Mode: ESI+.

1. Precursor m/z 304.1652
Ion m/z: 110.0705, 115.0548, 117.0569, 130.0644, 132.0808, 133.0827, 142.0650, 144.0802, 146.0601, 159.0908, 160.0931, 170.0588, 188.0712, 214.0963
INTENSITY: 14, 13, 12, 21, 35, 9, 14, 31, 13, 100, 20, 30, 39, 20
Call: [M+H]+ of C16H21N3O3; a weak lead is tryptophylvaline, CC(C)C(NC(=O)C(N)Cc1c[nH]c2ccccc12)C(=O)O or something close to it. Class: Carboxylic acids and derivatives. Retention time: 2.8 min.
Fragment ions: 110.0705 C5H8N3+ (C11H14O3 lost); 115.0548 C9H7+ (C7H15N3O3 lost); 130.0644 C9H8N+ (C7H14N2O3 lost); 132.0808 C9H10N+ (C7H12N2O3 lost); 142.0650 C10H8N+ (C6H14N2O3 lost); 144.0802 C10H10N+ (C6H12N2O3 lost); 146.0601 C9H8NO+ (C7H14N2O2 lost); 159.0908 C10H11N2+ (C6H11NO3 lost); 170.0588 C11H8NO+ (C5H14N2O2 lost); 188.0712 C11H10NO2+ (C5H12N2O lost); 214.0963 C12H12N3O+ (C4H10O2 lost)
Structure candidates for C16H21N3O3 [M+H]+, most likely first: tryptophylvaline, CC(C)C(NC(=O)C(N)Cc1c[nH]c2ccccc12)C(=O)O (0.69); something else (0.31)

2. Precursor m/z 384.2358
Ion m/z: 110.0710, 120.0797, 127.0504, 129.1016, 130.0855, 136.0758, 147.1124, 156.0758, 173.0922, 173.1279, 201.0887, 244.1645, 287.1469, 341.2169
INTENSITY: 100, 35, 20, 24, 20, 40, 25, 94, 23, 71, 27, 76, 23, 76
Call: No confident match or formula. Retention time: 2.8 min.

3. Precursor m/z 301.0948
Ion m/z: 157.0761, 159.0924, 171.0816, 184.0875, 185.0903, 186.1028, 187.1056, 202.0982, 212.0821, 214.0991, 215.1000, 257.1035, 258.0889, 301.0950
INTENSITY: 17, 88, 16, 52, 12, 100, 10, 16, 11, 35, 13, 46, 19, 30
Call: Tentatively 2-(7,8-dimethyl-2,4-dioxobenzo[g]pteridin-10-yl)acetic acid, Cc1cc2nc3c(=O)[nH]c(=O)nc-3n(CC(=O)O)c2cc1C (C14H12N4O4, [M+H]+). Class: Pteridines and derivatives. Retention time: 3.1 min.
Fragment ions: 157.0761 C10H9N2+ (C4H4N2O4 lost); 159.0924 C10H11N2+ (C4H2N2O4 lost); 186.1028 C11H12N3+ (C3HNO4 lost); 202.0982 C11H12N3O+ (C3HNO3 lost); 212.0821 C12H10N3O+ (C2H3NO3 lost); 257.1035 C13H13N4O2+ (CO2 lost); 301.0950 precursor
Structure candidates for C14H12N4O4 [M+H]+, most likely first: 2-(7,8-dimethyl-2,4-dioxobenzo[g]pteridin-10-yl)acetic acid, Cc1cc2nc3c(=O)[nH]c(=O)nc-3n(CC(=O)O)c2cc1C (0.62); something else (0.38)

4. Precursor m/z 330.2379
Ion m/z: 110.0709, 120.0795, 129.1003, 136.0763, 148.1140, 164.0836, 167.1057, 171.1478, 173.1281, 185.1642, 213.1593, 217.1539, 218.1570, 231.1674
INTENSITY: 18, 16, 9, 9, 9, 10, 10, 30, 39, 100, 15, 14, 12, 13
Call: Tentative composition C16H32N3O4+. Retention time: 3.2 min.
Fragment ions: 110.0709 C5H8N3+; 120.0795 C8H10N+; 129.1003 C6H13N2O+; 136.0763 C8H10NO+ (C8H22N2O3 lost); 167.1057 C10H15O2+ (C6H17N3O2 lost); 171.1478 C9H19N2O+ (C7H13NO3 lost); 173.1281 C8H17N2O2+ (C8H15NO2 lost); 185.1642 C10H21N2O+ (C6H11NO3 lost); 213.1593 C11H21N2O2+ (C5H11NO2 lost); 217.1539 C10H21N2O3+ (C6H11NO lost); 231.1674 C11H23N2O3+ (C5H9NO lost)
Structure candidates for C16H31N3O4 [M+H]+, most likely first: Leu-Val-Val, CC(C)CC(N)C(=O)NC(C(=O)NC(C(=O)O)C(C)C)C(C)C (0.40); Ile-Val-Val, CCC(C)C(N)C(=O)NC(C(=O)NC(C(=O)O)C(C)C)C(C)C (0.11); Val-Val-Ile, CCC(C)C(NC(=O)C(NC(=O)C(N)C(C)C)C(C)C)C(=O)O (0.05); Val-Ile-Val, CCC(C)C(NC(=O)C(N)C(C)C)C(=O)NC(C(=O)O)C(C)C (0.05); Val-Leu-Val, CC(C)CC(NC(=O)C(N)C(C)C)C(=O)NC(C(=O)O)C(C)C (0.03); something else (0.36)

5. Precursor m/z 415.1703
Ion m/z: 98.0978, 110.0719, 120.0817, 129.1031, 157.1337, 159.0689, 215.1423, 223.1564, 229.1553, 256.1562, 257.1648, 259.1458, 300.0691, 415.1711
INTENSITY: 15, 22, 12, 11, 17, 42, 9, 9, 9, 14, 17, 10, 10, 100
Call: Fragments with one fitting formula: 129.1031 C6H13N2O+. Retention time: 3.1 min.

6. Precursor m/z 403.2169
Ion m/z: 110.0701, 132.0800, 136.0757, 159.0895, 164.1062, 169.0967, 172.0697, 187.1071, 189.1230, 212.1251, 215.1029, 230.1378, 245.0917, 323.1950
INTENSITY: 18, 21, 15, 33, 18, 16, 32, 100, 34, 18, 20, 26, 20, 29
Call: Fragments with one fitting formula: 172.0697 C6H10N3O3+. Retention time: 2.5 min.

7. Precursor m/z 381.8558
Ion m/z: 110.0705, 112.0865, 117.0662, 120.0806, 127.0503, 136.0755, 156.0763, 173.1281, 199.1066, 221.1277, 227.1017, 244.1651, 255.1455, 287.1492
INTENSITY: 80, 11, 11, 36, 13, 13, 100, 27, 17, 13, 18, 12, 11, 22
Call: Fragments with one fitting formula: 120.0806 C8H10N+. Retention time: 2.7 min.

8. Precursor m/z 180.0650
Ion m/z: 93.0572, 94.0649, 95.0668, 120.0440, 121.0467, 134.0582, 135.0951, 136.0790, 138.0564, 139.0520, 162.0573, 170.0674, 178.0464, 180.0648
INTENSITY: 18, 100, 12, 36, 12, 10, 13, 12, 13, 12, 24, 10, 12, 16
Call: Tentatively 4-Acetamidobenzoic acid, CC(=O)Nc1ccc(C(=O)O)cc1 (C9H9NO3, [M+H]+). Retention time: 2.6 min.
Fragment ions: 94.0649 C6H8N+ (C3H2O3 lost); 120.0440 C7H6NO+ (C2H4O2 lost); 134.0582 C8H8NO+ (CH2O2 lost); 180.0648 precursor
Structure candidates for C9H9NO3 [M+H]+, most likely first: 4-Acetamidobenzoic acid, CC(=O)Nc1ccc(C(=O)O)cc1 (0.58); something else (0.42)

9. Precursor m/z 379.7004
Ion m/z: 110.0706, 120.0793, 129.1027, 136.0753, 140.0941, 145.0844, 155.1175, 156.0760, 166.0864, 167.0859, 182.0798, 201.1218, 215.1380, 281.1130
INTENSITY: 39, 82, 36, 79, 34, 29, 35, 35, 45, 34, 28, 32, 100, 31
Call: Unknown. Retention time: 2.6 min.

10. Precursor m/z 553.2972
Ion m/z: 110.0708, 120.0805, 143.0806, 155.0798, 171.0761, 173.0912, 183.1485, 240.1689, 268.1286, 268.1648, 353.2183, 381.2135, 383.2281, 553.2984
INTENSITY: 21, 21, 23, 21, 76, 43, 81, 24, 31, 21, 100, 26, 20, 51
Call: Ion C25H41N6O8+, likely [M+H]+ of C25H40N6O8; structure open. Retention time: 2.9 min.
Fragment ions: 110.0708 C5H8N3+; 120.0805 C8H10N+; 143.0806 C6H11N2O2+; 171.0761 C7H11N2O3+; 173.0912 C7H13N2O3+; 183.1485 C10H19N2O+; 240.1689 C12H22N3O2+; 268.1286 C12H18N3O4+; 268.1648 C13H22N3O3+; 553.2984 precursor

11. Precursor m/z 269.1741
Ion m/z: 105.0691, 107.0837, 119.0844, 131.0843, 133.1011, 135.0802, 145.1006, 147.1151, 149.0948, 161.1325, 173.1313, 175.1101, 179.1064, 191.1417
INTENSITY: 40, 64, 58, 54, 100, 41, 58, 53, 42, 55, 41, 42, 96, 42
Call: Formula candidates: C15H25O4+ 0.76. Assuming C15H25O4+: assigned ions: 191.1417 C13H19O+, 179.1064 C11H15O2+, 175.1101 C12H15O+, 173.1313 C13H17+, 161.1325 C12H17+, 149.0948 C10H13O+, 147.1151 C11H15+, 145.1006 C11H13+, 135.0802 C9H11O+, 133.1011 C10H13+, 131.0843 C10H11+, 119.0844 C9H11+, 107.0837 C8H11+, 105.0691 C8H9+. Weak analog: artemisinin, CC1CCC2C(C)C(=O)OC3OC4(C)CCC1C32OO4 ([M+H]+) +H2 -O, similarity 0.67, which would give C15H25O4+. Retention time: 2.9 min.

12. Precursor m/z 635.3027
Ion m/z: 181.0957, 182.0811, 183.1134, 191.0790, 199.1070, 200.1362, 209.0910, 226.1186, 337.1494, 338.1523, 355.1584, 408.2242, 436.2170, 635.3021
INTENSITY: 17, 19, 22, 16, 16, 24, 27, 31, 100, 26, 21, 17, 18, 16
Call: [M+H]+ of C29H42N6O10; a weak lead is CC(C)C(NC(=O)C(CCC(N)=O)NC(=O)C1CCCN1C(=O)C(N)CCC(=O)O)C(=O)NC(Cc1ccc(O)cc1)C(=O)O or something close to it. Retention time: 2.8 min.
Fragment ions: 181.0957 C9H13N2O2+; 182.0811 C9H12NO3+; 183.1134 C9H15N2O2+; 199.1070 C9H15N2O3+; 209.0910 C10H13N2O3+; 226.1186 C10H16N3O3+; 635.3021 precursor
Structure candidates for C29H42N6O10 [M+H]+, most likely first: CC(C)C(NC(=O)C(CCC(N)=O)NC(=O)C1CCCN1C(=O)C(N)CCC(=O)O)C(=O)NC(Cc1ccc(O)cc1)C(=O)O (0.59); something else (0.41)

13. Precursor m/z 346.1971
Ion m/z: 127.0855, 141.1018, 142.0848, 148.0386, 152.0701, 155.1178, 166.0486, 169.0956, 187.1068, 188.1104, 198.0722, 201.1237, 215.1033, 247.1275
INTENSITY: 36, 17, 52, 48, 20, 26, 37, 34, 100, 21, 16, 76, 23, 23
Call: Tentative composition C15H28N3O6+. Retention time: 2.6 min.
Fragment ions: 127.0855 C6H11N2O+; 141.1018 C7H13N2O+; 142.0848 C7H12NO2+; 148.0386 C8H6NO2+ (C7H22N2O4 lost); 152.0701 C8H10NO2+ (C7H18N2O4 lost); 155.1178 C8H15N2O+ (C7H13NO5 lost); 166.0486 C8H8NO3+ (C7H20N2O3 lost); 169.0956 C8H13N2O2+ (C7H15NO4 lost); 187.1068 C8H15N2O3+ (C7H13NO3 lost); 198.0722 C4H12N3O6+ (C11H16 lost); 201.1237 C9H17N2O3+ (C6H11NO3 lost); 215.1033 C9H15N2O4+ (C6H13NO2 lost); 247.1275 C10H19N2O5+ (C5H9NO lost)
Structure candidates for C15H27N3O6 [M+H]+, most likely first: Val-Asp-Ile, CCC(C)C(NC(=O)C(CC(=O)O)NC(=O)C(N)C(C)C)C(=O)O (0.08); Leu-Asp-Val, CC(C)CC(N)C(=O)NC(CC(=O)O)C(=O)NC(C(=O)O)C(C)C (0.08); Val-Asp-Leu, CC(C)CC(NC(=O)C(CC(=O)O)NC(=O)C(N)C(C)C)C(=O)O (0.06); something else (0.78)

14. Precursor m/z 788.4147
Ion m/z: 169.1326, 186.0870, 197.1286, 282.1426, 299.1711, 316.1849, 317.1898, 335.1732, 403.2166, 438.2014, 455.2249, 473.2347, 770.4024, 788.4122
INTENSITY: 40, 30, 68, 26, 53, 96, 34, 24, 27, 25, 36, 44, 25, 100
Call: Tentative composition C33H58N9O13+. Retention time: 3.3 min.
Fragment ions: 169.1326 C9H17N2O+; 186.0870 C7H12N3O3+; 197.1286 C10H17N2O2+; 770.4024 C33H56N9O12+ (H2O lost); 788.4122 precursor

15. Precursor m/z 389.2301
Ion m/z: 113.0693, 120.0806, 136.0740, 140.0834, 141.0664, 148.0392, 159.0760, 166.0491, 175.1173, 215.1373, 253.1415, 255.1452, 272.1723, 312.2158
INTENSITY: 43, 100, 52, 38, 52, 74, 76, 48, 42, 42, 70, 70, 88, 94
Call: Fragments with one fitting formula: 120.0806 C8H10N+. Retention time: 2.6 min.

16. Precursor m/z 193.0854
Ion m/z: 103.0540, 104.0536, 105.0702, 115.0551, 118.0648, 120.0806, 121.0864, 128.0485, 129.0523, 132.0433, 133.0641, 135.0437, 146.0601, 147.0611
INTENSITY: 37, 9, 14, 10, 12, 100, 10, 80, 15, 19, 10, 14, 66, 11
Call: Losses from the precursor: C2H4O2 to 133.0641. Fragments with one fitting formula: 120.0806 C8H10N+, 118.0648 C8H8N+, 105.0702 C8H9+, 103.0540 C8H7+. Retention time: 2.9 min.

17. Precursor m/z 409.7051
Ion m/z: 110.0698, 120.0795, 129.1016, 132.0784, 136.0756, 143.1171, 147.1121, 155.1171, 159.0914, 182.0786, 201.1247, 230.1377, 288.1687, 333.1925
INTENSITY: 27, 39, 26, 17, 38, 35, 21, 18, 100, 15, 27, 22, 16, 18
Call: No confident match or formula. Retention time: 2.8 min.

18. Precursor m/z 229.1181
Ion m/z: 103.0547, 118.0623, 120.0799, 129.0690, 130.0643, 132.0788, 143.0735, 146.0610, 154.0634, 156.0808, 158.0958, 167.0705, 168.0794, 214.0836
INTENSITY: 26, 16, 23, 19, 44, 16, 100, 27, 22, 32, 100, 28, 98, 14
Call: Unknown. Retention time: 2.7 min.

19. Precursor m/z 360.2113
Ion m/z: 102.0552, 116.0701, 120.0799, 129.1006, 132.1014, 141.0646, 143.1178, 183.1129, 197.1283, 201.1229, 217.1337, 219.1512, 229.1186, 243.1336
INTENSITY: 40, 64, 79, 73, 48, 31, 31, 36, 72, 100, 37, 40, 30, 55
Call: Tentative composition C16H30N3O6+. This scan alone may not settle the call. Retention time: 3.0 min.
Fragment ions: 102.0552 C4H8NO2+; 116.0701 C5H10NO2+; 120.0799 C8H10N+; 129.1006 C6H13N2O+; 132.1014 C6H14NO2+; 141.0646 C6H9N2O2+; 143.1178 C7H15N2O+; 183.1129 C9H15N2O2+ (C7H15NO4 lost); 197.1283 C10H17N2O2+ (C6H13NO4 lost); 201.1229 C9H17N2O3+ (C7H13NO3 lost); 217.1337 C13H17N2O+ (C3H13NO5 lost); 229.1186 C10H17N2O4+ (C6H13NO2 lost); 243.1336 C11H19N2O4+ (C5H11NO2 lost)

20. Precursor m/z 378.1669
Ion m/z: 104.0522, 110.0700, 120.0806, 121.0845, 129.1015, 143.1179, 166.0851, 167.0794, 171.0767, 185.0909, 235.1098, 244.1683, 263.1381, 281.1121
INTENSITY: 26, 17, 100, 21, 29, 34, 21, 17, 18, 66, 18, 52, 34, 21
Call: Tentative composition C18H24N3O6+. This scan alone may not settle the call. Retention time: 3.0 min.
Fragment ions: 110.0700 C5H8N3+; 120.0806 C8H10N+; 129.1015 C6H13N2O+; 143.1179 C7H15N2O+; 166.0851 C9H12NO2+; 167.0794 C8H11N2O2+; 171.0767 C7H11N2O3+; 185.0909 C8H13N2O3+ (C10H11NO3 lost); 235.1098 C17H15O+ (CH9N3O5 lost); 244.1683 C16H22NO+ (C2H2N2O5 lost); 263.1381 C14H19N2O3+ (C4H5NO3 lost); 281.1121 C13H17N2O5+ (C5H7NO lost)
Structure candidates for C18H23N3O6 [M+H]+, most likely first: Asp-Phe-Pro, NC(CC(=O)O)C(=O)NC(Cc1ccccc1)C(=O)N1CCCC1C(=O)O (0.15); Phe-Asp-Pro, NC(Cc1ccccc1)C(=O)NC(CC(=O)O)C(=O)N1CCCC1C(=O)O (0.05); Asp-Pro-Phe, NC(CC(=O)O)C(=O)N1CCCC1C(=O)NC(Cc1ccccc1)C(=O)O (0.03); something else (0.77)

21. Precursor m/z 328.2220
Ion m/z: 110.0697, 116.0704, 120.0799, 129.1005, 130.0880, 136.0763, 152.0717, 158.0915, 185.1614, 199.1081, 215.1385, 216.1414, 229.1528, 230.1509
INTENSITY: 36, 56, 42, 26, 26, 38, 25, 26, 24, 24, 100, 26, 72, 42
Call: Tentative composition C16H30N3O4+. This scan alone may not settle the call. Retention time: 2.7 min.
Fragment ions: 110.0697 C5H8N3+; 116.0704 C5H10NO2+; 120.0799 C8H10N+; 129.1005 C6H13N2O+ (C10H17NO3 lost); 136.0763 C8H10NO+ (C8H20N2O3 lost); 158.0915 C6H12N3O2+ (C10H18O2 lost); 199.1081 C9H15N2O3+ (C7H15NO lost); 215.1385 C10H19N2O3+ (C6H11NO lost); 229.1528 C11H21N2O3+ (C5H9NO lost)

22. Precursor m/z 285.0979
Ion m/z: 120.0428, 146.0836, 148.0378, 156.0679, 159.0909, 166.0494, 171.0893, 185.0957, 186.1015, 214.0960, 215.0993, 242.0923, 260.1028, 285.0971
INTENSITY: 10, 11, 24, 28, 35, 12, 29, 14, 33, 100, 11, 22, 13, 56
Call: Tentative composition C14H13N4O3+. Retention time: 2.7 min.
Fragment ions: 148.0378 C8H6NO2+ (C6H7N3O lost); 159.0909 C10H11N2+ (C4H2N2O3 lost); 166.0494 C8H8NO3+ (C6H5N3 lost); 171.0893 C11H11N2+ (C3H2N2O3 lost); 186.1015 C11H12N3+ (C3HNO3 lost); 214.0960 C12H12N3O+ (C2HNO2 lost); 242.0923 C13H12N3O2+ (HNCO lost); 285.0971 precursor

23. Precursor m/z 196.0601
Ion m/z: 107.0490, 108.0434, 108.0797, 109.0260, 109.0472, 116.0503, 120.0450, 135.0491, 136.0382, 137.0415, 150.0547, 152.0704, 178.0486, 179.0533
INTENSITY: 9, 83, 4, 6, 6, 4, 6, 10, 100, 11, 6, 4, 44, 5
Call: [M+H]+ of C9H9NO4, probably N-Acetyl Mesalazine, CC(=O)Nc1ccc(O)c(C(=O)O)c1. Retention time: 2.6 min.
Fragment ions: 107.0490 C7H7O+ (C2H3NO3 lost); 108.0434 C6H6NO+ (C3H4O3 lost); 108.0797 C7H10N+ (C2O4 lost); 116.0503 C8H6N+ (CH4O4 lost); 120.0450 C7H6NO+ (C2H4O3 lost); 136.0382 C7H6NO2+ (C2H4O2 lost); 150.0547 C8H8NO2+ (CH2O2 lost); 152.0704 C8H10NO2+ (CO2 lost); 178.0486 C9H8NO3+ (H2O lost)
Structure candidates for C9H9NO4 [M+H]+, most likely first: N-Acetyl Mesalazine, CC(=O)Nc1ccc(O)c(C(=O)O)c1 (0.82); something else (0.18)

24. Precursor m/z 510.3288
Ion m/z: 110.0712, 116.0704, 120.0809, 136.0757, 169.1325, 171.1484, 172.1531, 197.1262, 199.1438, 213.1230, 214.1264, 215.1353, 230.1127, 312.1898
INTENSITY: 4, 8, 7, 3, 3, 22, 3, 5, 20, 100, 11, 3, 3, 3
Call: Likely CC(C)C(N)C(=O)NC(C(=O)NC(C(=O)N1CCCC1C(=O)N1CCCC1C(=O)O)C(C)C)C(C)C or a close isomer (C25H43N5O6, [M+H]+). Retention time: 3.0 min.
Fragment ions: 110.0712 C5H8N3+; 116.0704 C5H10NO2+; 120.0809 C8H10N+; 171.1484 C9H19N2O+; 199.1438 C10H19N2O2+; 213.1230 C10H17N2O3+
Structure candidates for C25H43N5O6 [M+H]+, most likely first: CC(C)C(N)C(=O)NC(C(=O)NC(C(=O)N1CCCC1C(=O)N1CCCC1C(=O)O)C(C)C)C(C)C (0.75); something else (0.25)

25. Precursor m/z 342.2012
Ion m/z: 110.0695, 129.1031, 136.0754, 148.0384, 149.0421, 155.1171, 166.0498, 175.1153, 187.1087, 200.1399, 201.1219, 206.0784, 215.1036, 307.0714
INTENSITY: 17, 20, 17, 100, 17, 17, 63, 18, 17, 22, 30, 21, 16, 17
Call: Fragments with one fitting formula: 129.1031 C6H13N2O+. Retention time: 2.6 min.

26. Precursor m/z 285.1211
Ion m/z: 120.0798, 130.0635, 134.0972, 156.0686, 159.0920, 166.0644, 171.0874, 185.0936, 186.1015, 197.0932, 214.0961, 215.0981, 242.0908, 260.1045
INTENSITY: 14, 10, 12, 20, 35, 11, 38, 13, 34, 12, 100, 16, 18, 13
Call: Formula candidates: C16H17N2O3+ 0.57. If right, neutral C16H16N2O3, [M+H]+. Assuming C16H17N2O3+: peaks explained: 185.0936 C13H13O+, 166.0644 C12H8N+, 159.0920 C10H11N2+, 134.0972 C9H12N+, 130.0635 C9H8N+, 120.0798 C8H10N+. Retention time: 3.2 min.

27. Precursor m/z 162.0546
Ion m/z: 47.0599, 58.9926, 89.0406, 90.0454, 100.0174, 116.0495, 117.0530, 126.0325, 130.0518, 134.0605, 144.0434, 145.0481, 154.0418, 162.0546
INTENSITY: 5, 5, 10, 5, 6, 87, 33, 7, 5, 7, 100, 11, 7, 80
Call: Ion C9H8NO2+, likely [M+H]+ of C9H7NO2; structure open. This scan alone may not settle the call. Retention time: 2.9 min.
Fragment ions: 116.0495 C8H6N+ (CH2O2 lost); 134.0605 C8H8NO+ (CO lost); 144.0434 C9H6NO+ (H2O lost); 162.0546 precursor
Structure candidates for C9H7NO2 [M+H]+, most likely first: 2,8-Quinolinediol, O=c1ccc2cccc(O)c2[nH]1 (0.26); 3-hydroxy-1H-quinolin-2-one, O=c1[nH]c2ccccc2cc1O (0.07); 2,4-Quinolinediol, Oc1cc(O)c2ccccc2n1 (0.04); something else (0.63)

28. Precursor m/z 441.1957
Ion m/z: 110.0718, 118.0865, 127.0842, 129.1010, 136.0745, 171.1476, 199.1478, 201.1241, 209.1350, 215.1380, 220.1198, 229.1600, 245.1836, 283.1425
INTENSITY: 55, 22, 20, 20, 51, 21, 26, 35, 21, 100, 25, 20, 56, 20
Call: Fragments with one fitting formula: 118.0865 C5H12NO2+. Retention time: 2.4 min.

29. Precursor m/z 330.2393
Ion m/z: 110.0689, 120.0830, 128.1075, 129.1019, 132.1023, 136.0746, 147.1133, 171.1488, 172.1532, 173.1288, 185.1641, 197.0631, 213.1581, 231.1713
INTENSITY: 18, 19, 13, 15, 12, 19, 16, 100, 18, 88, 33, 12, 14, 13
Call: Ion C16H32N3O4+, likely [M+H]+ of C16H31N3O4; structure open. This scan alone may not settle the call. Retention time: 3.2 min.
Fragment ions: 128.1075 C7H14NO+; 129.1019 C6H13N2O+; 132.1023 C6H14NO2+ (C10H18N2O2 lost); 136.0746 C8H10NO+ (C8H22N2O3 lost); 147.1133 C6H15N2O2+ (C10H17NO2 lost); 171.1488 C9H19N2O+ (C7H13NO3 lost); 173.1288 C8H17N2O2+ (C8H15NO2 lost); 185.1641 C10H21N2O+ (C6H11NO3 lost); 213.1581 C11H21N2O2+ (C5H11NO2 lost); 231.1713 C11H23N2O3+ (C5H9NO lost)
Structure candidates for C16H31N3O4 [M+H]+, most likely first: Val-Val-Ile, CCC(C)C(NC(=O)C(NC(=O)C(N)C(C)C)C(C)C)C(=O)O (0.29); COC(=O)C(NC(=O)C(NC(=O)C(N)C(C)C)C(C)C)C(C)C (0.04); something else (0.67)

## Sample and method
The study covers: Homo sapiens, Rattus norvegicus
MS platform: maXis
Preparation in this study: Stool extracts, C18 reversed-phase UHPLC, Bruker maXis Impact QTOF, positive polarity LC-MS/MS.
This injection: material: stool; method: C18 RP-UHPLC, positive mode, Bruker maXis Impact
Study: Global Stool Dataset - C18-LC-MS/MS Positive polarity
